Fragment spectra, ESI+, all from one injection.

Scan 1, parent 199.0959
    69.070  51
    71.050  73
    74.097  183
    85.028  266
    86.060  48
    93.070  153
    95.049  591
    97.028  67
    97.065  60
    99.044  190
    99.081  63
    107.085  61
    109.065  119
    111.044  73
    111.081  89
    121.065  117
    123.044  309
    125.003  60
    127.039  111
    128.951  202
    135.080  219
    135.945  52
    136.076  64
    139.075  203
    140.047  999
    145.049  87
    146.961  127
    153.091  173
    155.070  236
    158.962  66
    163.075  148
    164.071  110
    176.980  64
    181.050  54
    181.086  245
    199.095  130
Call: Composition C10H15O4+; not identified further. This scan alone may not settle the call. Confidence 0.94. It comes off at 0.9 min.
Peak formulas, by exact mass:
- 199.095 C10H15O4+ (precursor)
- 181.086 C10H13O3+ loss of H2O
- 163.075 C10H11O2+ loss of 2 H2O
- 155.070 C8H11O3+ loss of C2H4O
- 153.091 C9H13O2+ loss of CH2O2
- 145.049 C6H9O4+ loss of C4H6
- 140.047 C7H8O3+•
- 139.075 C8H11O2+ loss of C2H4O2
- 135.080 C9H11O+ loss of CH2O2 + H2O
- 127.039 C6H7O3+ loss of C4H8O
- 123.044 C7H7O2+ loss of C3H8O2
- 121.065 C8H9O+ loss of C2H6O3
- 111.081 C7H11O+ loss of C3H4O3
- 111.044 C6H7O2+ loss of C4H8O2
- 109.065 C7H9O+ loss of C3H6O3
- 107.085 C8H11+ loss of C2H4O4
- 99.081 C6H11O+
- 99.044 C5H7O2+
- 97.065 C6H9O+
- 97.028 C5H5O2+
- 95.049 C6H7O+
- 93.070 C7H9+
- 85.028 C4H5O2+
- 71.050 C4H7O+
- 69.070 C5H9+

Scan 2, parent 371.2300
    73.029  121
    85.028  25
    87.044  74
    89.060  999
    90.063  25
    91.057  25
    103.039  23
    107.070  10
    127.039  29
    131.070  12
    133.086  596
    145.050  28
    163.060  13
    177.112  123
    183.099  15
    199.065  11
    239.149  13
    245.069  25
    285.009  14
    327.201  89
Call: Likely Octaethylene glycol, OCCOCCOCCOCCOCCOCCOCCOCCO or a close isomer (C16H34O9, [M+H]+). Confidence 0.77. It comes off at 0.9 min.
Structure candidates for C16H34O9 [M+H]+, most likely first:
- Octaethylene glycol, OCCOCCOCCOCCOCCOCCOCCOCCO (46%)
- not listed (54%)
Peak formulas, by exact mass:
- 327.201 C14H31O8+ loss of C2H4O
- 177.112 C8H17O4+
- 133.086 C6H13O3+
- 89.060 C4H9O2+
- 87.044 C4H7O2+
- 73.029 C3H5O2+

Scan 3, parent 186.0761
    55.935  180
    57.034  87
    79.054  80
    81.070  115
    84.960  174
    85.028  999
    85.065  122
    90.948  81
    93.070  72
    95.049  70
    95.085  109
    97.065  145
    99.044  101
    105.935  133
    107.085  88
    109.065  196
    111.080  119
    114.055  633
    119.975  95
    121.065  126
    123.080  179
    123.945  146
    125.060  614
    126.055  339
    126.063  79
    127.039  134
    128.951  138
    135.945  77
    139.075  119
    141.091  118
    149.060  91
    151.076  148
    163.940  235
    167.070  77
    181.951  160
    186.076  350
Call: Tentative composition C8H12NO4+. Confidence 0.81. It comes off at 0.9 min.
Peak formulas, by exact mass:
- 186.076 C8H12NO4+ (precursor)
- 127.039 C6H7O3+ loss of C2H5NO
- 126.055 C6H8NO2+ loss of C2H4O2
- 125.060 C7H9O2+ loss of CH3NO2
- 114.055 C5H8NO2+ loss of C3H4O2
- 111.080 C7H11O+ loss of CHNO3
- 109.065 C7H9O+ loss of CH3NO3
- 99.044 C5H7O2+ loss of C3H5NO2
- 97.065 C6H9O+ loss of C2H3NO3
- 95.085 C7H11+ loss of CHNO4
- 95.049 C6H7O+ loss of C2H5NO3
- 93.070 C7H9+ loss of CH3NO4
- 85.065 C5H9O+
- 85.028 C4H5O2+
- 81.070 C6H9+
- 79.054 C6H7+
- 57.034 C3H5O+

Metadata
Source given for the study: environmental samples
Acquired on: Q Exactive
Preparation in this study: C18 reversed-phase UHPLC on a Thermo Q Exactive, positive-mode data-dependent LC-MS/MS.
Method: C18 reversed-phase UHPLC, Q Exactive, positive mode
Title: EMP 500 Metabolomics
Repository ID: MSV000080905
